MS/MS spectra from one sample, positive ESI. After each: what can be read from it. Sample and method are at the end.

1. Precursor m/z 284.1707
152.0570 : 100 / 127.0392 : 57 C6H7O3+ / 97.0285 : 20 C5H5O2+ / 111.0442 : 17 C6H7O2+ / 199.0603 : 16
113.0234 : 13 C5H5O3+ / 103.0390 : 11 C4H7O3+ / 139.0395 : 11 C7H7O3+ / 157.0501 : 10 / 85.0287 : 10 C4H5O2+
Which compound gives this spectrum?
Ion formula probably C11H26NO7+. This ion alone may not settle the call. tR 73 s.

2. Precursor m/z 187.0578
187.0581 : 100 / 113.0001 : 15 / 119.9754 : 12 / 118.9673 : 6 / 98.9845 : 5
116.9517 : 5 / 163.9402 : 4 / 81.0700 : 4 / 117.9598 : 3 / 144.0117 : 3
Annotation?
Ion formula probably C6H12NaO5+. A better scan would help confirm this. tR 57 s.

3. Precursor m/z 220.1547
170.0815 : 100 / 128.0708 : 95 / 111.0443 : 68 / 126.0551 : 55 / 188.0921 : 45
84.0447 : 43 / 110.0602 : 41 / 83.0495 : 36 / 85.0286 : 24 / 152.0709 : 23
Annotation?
C10H22NO4+; most likely C10H21NO4 as [M+H]+. No structure assigned. tR 84 s.

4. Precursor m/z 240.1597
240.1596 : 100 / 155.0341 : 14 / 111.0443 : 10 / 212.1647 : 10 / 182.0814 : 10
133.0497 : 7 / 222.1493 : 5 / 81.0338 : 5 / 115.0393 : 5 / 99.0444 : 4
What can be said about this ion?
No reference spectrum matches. Formula: undetermined. Losses from the precursor: H2O to 222.1493, CO to 212.1647. Small ions: 115.0393 C5H7O3+, 111.0443 C6H7O2+, 99.0444 C5H7O2+, 81.0338 C5H5O+. tR 74 s.

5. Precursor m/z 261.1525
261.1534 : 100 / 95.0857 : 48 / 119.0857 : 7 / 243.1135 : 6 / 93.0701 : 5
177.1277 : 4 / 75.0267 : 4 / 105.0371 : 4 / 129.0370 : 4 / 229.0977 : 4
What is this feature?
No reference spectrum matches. Candidate ion formulas, none certain: C13H25O3S+, score 0.34. Small ions: 95.0857 C7H11+. tR 167 s.

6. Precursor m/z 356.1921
176.1074 : 100 C11H14NO+ / 85.0286 : 58 C4H5O2+ / 99.0442 : 45 C5H7O2+ / 127.0390 : 38 C6H7O3+ / 339.1199 : 30
97.0289 : 28 C5H5O2+ / 87.0446 : 26 C4H7O2+ / 129.0555 : 24 C6H9O3+ / 145.0503 : 23 C6H9O4+ / 111.0445 : 21 C6H7O2+
Best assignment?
The ion is C14H30NO9+. A better scan would help confirm this. tR 78 s.

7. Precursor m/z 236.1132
126.0551 : 100 C6H8NO2+ / 84.0446 : 42 C4H6NO+ / 138.0551 : 41 C7H8NO2+ loss of C2H10O4 / 204.0870 : 22 C8H14NO5+ loss of CH4O / 144.0657 : 15 C6H10NO3+ loss of C3H8O3
186.0763 : 11 C8H12NO4+ loss of CH6O2 / 168.0658 : 9 C8H10NO3+ loss of CH8O3 / 98.0602 : 8 C5H8NO+ / 218.1016 : 8 / 158.0816 : 6 C7H12NO3+ loss of C2H6O3
Annotation?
Likely Methyl 2-acetamido-2-deoxy-glucopyranoside, COC1OC(CO)C(O)C(O)C1NC(C)=O or a close isomer (C9H17NO6, [M+H]+). Likely class: Organooxygen compounds. tR 63 s.

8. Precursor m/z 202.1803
202.1804 : 100 precursor / 102.0915 : 37 C5H12NO+ / 128.0708 : 10 / 184.0731 : 8 / 142.0864 : 7
99.0442 : 7 C5H7O2+ / 125.0598 : 5 / 110.0602 : 4 / 111.0443 : 4 / 170.0814 : 4
Annotation?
[M+H]+ of C11H23NO2; a weak lead is 4-Hydroxy-1-(2-hydroxyethyl)-2,2,6,6-tetramethylpiperidine, CC1(C)CC(O)CC(C)(C)N1CCO or something close to it. tR 63 s.
Structure candidates for C11H23NO2 [M+H]+, most likely first: 4-Hydroxy-1-(2-hydroxyethyl)-2,2,6,6-tetramethylpiperidine, CC1(C)CC(O)CC(C)(C)N1CCO 28%; not listed 72%

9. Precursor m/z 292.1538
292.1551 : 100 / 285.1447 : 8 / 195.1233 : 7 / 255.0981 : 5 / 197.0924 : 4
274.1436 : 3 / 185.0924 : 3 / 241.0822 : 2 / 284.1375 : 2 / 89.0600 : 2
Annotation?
Ion formula probably C16H22NO4+. A better scan would help confirm this. tR 138 s.

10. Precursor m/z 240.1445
127.0390 : 100 C6H7O3+ / 99.0442 : 37 C5H7O2+ / 85.0285 : 34 C4H5O2+ / 155.0340 : 34 / 169.0497 : 28
177.0909 : 25 / 173.0447 : 25 / 187.0601 : 25 / 216.9501 : 24 / 145.0501 : 24 C6H9O4+ loss of C3H13NO2
Best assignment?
Ion formula probably C9H22NO6+. The call may need more than this one scan. tR 57 s.

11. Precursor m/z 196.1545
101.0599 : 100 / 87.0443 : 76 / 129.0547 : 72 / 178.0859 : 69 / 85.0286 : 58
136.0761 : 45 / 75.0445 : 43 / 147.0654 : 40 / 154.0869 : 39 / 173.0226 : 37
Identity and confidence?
C8H22NO4+; most likely C8H18O4 as [M+NH4]+. No structure assigned. tR 81 s.

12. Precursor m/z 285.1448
285.1450 : 100 precursor / 270.1216 : 16 C12H18N2O5+• / 197.0924 : 12 C9H13N2O3+ loss of C4H8O2 / 252.1109 : 10 C12H16N2O4+• / 239.1028 : 10 C11H15N2O4+ loss of C2H6O
239.1394 : 7 C12H19N2O3+ loss of CH2O2 / 225.1235 : 7 C11H17N2O3+ (piece *N=C1CC(O)(CO)CC(NC=CC)=C1OC) / 224.1161 : 6 C11H16N2O3+• / 226.1313 : 4 C11H18N2O3+• / 105.0372 : 3
Annotation?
Likely Palythene, CC=CNC1=C(OC)C(=NCC(=O)O)CC(O)(CO)C1 (C13H20N2O5, [M+H]+). Likely class: Carboxylic acids and derivatives. tR 63 s.
Structure candidates for C13H20N2O5 [M+H]+, most likely first: Palythene, CC=CNC1=C(OC)C(=NCC(=O)O)CC(O)(CO)C1 74%; not listed 26%

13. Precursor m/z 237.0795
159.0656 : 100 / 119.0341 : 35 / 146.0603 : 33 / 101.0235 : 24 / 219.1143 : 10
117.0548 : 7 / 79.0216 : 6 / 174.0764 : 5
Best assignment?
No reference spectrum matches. Formula: undetermined. Small ions: 159.0656 C7H11O4+, 119.0341 C4H7O4+, 117.0548 C5H9O3+, 101.0235 C4H5O3+. tR 82 s.

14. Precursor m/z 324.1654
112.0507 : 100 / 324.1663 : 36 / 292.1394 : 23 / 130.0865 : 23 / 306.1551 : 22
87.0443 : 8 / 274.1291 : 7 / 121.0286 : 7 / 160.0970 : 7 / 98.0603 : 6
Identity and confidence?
The ion is C13H26NO8+. A better scan would help confirm this. tR 61 s.

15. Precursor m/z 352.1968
174.1128 : 100 C8H16NO3+ / 85.0287 : 39 C4H5O2+ / 143.0705 : 28 C7H11O3+ / 97.0650 : 25 C6H9O+ / 334.1367 : 20
335.1248 : 20 / 173.0814 : 18 C8H13O4+ / 334.1849 : 17 / 83.0495 : 14 C5H7O+ / 113.0598 : 13 C6H9O2+
Identity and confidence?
C15H30NO8+; most likely C15H29NO8 as [M+H]+. No structure assigned. tR 162 s.

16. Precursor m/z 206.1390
118.0864 : 100 C5H12NO2+ loss of C4H8O2 / 99.0442 : 23 C5H7O2+ / 206.1380 : 20 precursor / 156.0659 : 15 / 114.0551 : 11
183.0069 : 6 / 98.0603 : 6 C5H8NO+ / 174.1123 : 5 C8H16NO3+ loss of CH4O / 188.1075 : 5 / 174.0767 : 5
What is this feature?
C9H20NO4+; most likely C9H19NO4 as [M+H]+. No structure assigned. tR 79 s.

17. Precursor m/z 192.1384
192.1385 : 100 precursor / 119.0494 : 52 C8H7O+ loss of C4H11N / 160.0872 : 8 / 127.0393 : 4 / 100.0759 : 3 C5H10NO+ loss of C7H8
What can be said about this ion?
The ion is C12H18NO+. Likely class: Benzene and substituted derivatives. A better scan would help confirm this. tR 141 s.

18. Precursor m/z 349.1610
195.0650 : 100 / 135.0444 : 97 C8H7O2+ / 313.1405 : 56 C14H21N2O6+ loss of 2 H2O / 254.1034 : 46 C12H16NO5+ loss of C2H9NO3 / 194.0814 : 45
136.0621 : 42 / 235.1083 : 42 C12H15N2O3+ / 331.1519 : 40 / 137.0668 : 34 / 134.0604 : 32 C8H8NO+
Which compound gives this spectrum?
C14H25N2O8+; most likely C14H24N2O8 as [M+H]+. No structure assigned. tR 68 s.

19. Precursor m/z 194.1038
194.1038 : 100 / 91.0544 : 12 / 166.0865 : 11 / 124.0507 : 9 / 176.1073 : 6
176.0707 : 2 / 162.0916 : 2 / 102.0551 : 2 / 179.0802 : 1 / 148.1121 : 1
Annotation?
Ion formula probably C8H12N5O+. The call may need more than this one scan. tR 157 s.

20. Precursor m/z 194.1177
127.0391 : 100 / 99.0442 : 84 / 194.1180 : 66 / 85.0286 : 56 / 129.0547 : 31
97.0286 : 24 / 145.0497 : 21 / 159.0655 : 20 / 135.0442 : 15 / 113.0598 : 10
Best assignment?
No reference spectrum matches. Formula: undetermined. Losses from the precursor: C3H9N to 135.0442. Small ions: 113.0598 C6H9O2+, 99.0442 C5H7O2+, 97.0286 C5H5O2+, 85.0286 C4H5O2+. tR 68 s.

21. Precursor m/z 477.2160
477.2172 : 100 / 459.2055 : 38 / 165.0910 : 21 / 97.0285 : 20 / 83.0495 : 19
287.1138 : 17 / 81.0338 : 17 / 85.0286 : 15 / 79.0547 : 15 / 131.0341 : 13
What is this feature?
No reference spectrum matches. Candidate ion formulas, none certain: C22H37O9S+, score 0.26. Losses from the precursor: H2O to 459.2055. Small ions: 131.0341 C5H7O4+, 97.0285 C5H5O2+, 85.0286 C4H5O2+, 83.0495 C5H7O+, 81.0338 C5H5O+, 79.0547 C6H7+. tR 78 s.

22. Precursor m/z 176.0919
84.0446 : 100 C4H6NO+ loss of C3H8O3 / 116.0708 : 79 C5H10NO2+ loss of C2H4O2 / 144.0658 : 52 C6H10NO3+ loss of CH4O / 159.0655 : 13 C7H11O4+ loss of NH3 / 176.0919 : 12 precursor
158.0815 : 10 C7H12NO3+ loss of H2O / 144.1021 : 7 / 98.0601 : 4 C5H8NO+ loss of C2H6O3
Which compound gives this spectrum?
Tentatively dimethyl 2-aminopentanedioate, COC(=O)CCC(N)C(=O)OC (C7H13NO4, [M+H]+). Likely class: Carboxylic acids and derivatives. tR 71 s.
Structure candidates for C7H13NO4 [M+H]+, most likely first: dimethyl 2-aminopentanedioate, COC(=O)CCC(N)C(=O)OC 70%; not listed 30%

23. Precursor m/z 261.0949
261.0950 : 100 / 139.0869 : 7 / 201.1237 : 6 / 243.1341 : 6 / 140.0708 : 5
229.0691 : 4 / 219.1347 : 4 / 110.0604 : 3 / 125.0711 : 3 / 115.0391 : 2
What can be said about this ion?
Ion formula probably C9H18NaO7+. tR 71 s.

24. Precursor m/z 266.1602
266.1589 : 100 precursor / 103.0391 : 12 C4H7O3+ / 101.0599 : 2 C5H9O2+ / 104.1073 : 2 C5H14NO+ / 175.0611 : 2
124.0760 : 2 C7H10NO+ / 147.0654 : 2 C6H11O4+ / 111.0443 : 2 C6H7O2+ / 126.0552 : 2 C6H8NO2+ / 75.0444 : 2 C3H7O2+
What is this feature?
Ion formula probably C11H24NO6+. tR 65 s.

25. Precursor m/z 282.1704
282.1708 : 100 precursor / 246.1319 : 5 / 236.1285 : 5 C13H18NO3+ loss of C2H6O / 265.1193 : 3 / 178.0863 : 3 C10H12NO2+
215.0555 : 3 / 264.1614 : 3 / 264.1235 : 3 / 169.0499 : 2 C8H9O4+ / 264.1421 : 2
What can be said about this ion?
C15H24NO4+; most likely C15H23NO4 as [M+H]+. No structure assigned. tR 146 s.

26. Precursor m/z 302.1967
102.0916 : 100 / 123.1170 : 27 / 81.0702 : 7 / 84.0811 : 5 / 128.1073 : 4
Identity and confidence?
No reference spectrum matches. Candidate ion formulas, none certain: C15H28NO5+, score 0.74. If right, neutral C15H27NO5, [M+H]+. Under C15H28NO5+: fragments: 128.1073 C7H14NO+, 123.1170 C9H15+, 102.0916 C5H12NO+, 84.0811 C5H10N+, 81.0702 C6H9+. tR 162 s.

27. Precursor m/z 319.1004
319.1003 : 100 precursor / 187.0578 : 11 C6H12NaO5+ / 287.0740 : 2 C10H16NaO8+ loss of CH4O / 301.1479 : 1 / 287.1246 : 1
126.0548 : 1
What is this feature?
C11H20NaO9+; most likely C11H20O9 as [M+Na]+. No structure assigned. tR 69 s.
Structure candidates for C11H20O9 [M+Na]+, most likely first: COC1OC(CO)C(OC2OC(CO)C(O)C2O)C1O 26%; COC1OC(COC2OC(CO)C(O)C2O)C(O)C1O 20%; COC1OC(CO)C(O)C1OC1OC(CO)C(O)C1O 10%; COC1OCC(O)C(O)C1OC1OCC(O)C(O)C1O 9%; COC1C(CO)OC(O)C1OC1OCC(O)C(O)C1O 8%; not listed 27%

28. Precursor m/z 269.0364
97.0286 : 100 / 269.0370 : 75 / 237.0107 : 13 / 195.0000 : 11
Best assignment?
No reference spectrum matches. Candidate ion formulas, none certain: C16H10ClO2+, score 0.60; C15H10O3P+, score 0.34. Losses from the precursor: CH4O to 237.0107. tR 60 s.

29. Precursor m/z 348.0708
136.0620 : 100 C5H6N5+ protonated adenine / 348.0715 : 11 precursor
Best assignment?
Likely adenosine 5'-monophosphate, Nc1ncnc2c1ncn2C1OC(COP(=O)(O)O)C(O)C1O (C10H14N5O7P, [M+H]+). Likely class: Purine nucleotides. tR 67 s.
Structure candidates for C10H14N5O7P [M+H]+, most likely first: adenosine 5'-monophosphate, Nc1ncnc2c1ncn2C1OC(COP(=O)(O)O)C(O)C1O 79%; 2'-Adenylic acid, Nc1ncnc2c1ncn2C1OC(CO)C(O)C1OP(=O)(O)O 5%; 3'-AMP, Nc1ncnc2c1ncn2C1OC(CO)C(OP(=O)(O)O)C1O 4%; 7-(5-O-phosphono-ribofuranosyl)-7H-purin-2-amine, N=c1nc2ncn(C3OC(COP(=O)(O)O)C(O)C3O)c2c[nH]1 3%; not listed 9%

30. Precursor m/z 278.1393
278.1401 : 100 precursor / 260.1663 : 3 / 260.1305 : 3 / 242.1549 : 3 / 232.1333 : 2 C14H18NO2+ loss of CH2O2
261.1258 : 2 / 214.1593 : 2 / 83.0494 : 2 C5H7O+ / 244.1181 : 2 / 124.0760 : 1 C7H10NO+
Identity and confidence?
Ion formula probably C15H20NO4+. tR 133 s.

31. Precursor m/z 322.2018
322.2029 : 100 precursor / 123.1044 : 3 / 304.1923 : 2 / 305.1154 : 2 / 192.1753 : 2 C13H22N+
304.1580 : 2 / 180.1022 : 2 C10H14NO2+ / 304.1269 : 1 / 122.0967 : 1 C8H12N+ / 181.1061 : 1
Annotation?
Ion formula probably C18H28NO4+. tR 140 s.

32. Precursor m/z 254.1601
127.0392 : 100 C6H7O3+ / 169.0498 : 68 / 141.0549 : 63 C7H9O3+ / 201.0760 : 38 / 99.0442 : 31 C5H7O2+
187.0601 : 30 / 183.0654 : 22 / 145.0497 : 22 / 97.0287 : 22 C5H5O2+ / 109.0286 : 20 C6H5O2+
Best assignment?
C10H24NO6+; most likely C10H20O6 as [M+NH4]+. No structure assigned. A better scan would help confirm this. tR 63 s.

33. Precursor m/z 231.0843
231.0845 : 100 precursor / 98.9843 : 14 / 143.0109 : 5 / 116.0707 : 3 / 146.0815 : 3
199.0583 : 2 C7H12NaO5+ loss of CH4O / 111.0443 : 2 C6H7O2+ / 102.0551 : 2 / 203.1036 : 2 / 132.0658 : 2
What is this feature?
C8H16NaO6+; most likely C8H16O6 as [M+Na]+. No structure assigned. A better scan would help confirm this. tR 54 s.

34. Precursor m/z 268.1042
136.0620 : 100 C5H6N5+ protonated adenine / 197.0447 : 12 / 268.1026 : 10 precursor / 127.0393 : 5 C6H7O3+
Annotation?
Likely Adenosine, Nc1ncnc2c1ncn2C1OC(CO)C(O)C1O (C10H13N5O4, [M+H]+). tR 67 s.
Structure candidates for C10H13N5O4 [M+H]+, most likely first: Adenosine, Nc1ncnc2c1ncn2C1OC(CO)C(O)C1O 80%; not listed 20%

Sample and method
MS platform: Q Exactive
Study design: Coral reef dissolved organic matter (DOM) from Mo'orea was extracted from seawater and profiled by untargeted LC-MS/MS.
Method: Q Exactive LC-MS/MS, PPL extract
Run type: standard
Data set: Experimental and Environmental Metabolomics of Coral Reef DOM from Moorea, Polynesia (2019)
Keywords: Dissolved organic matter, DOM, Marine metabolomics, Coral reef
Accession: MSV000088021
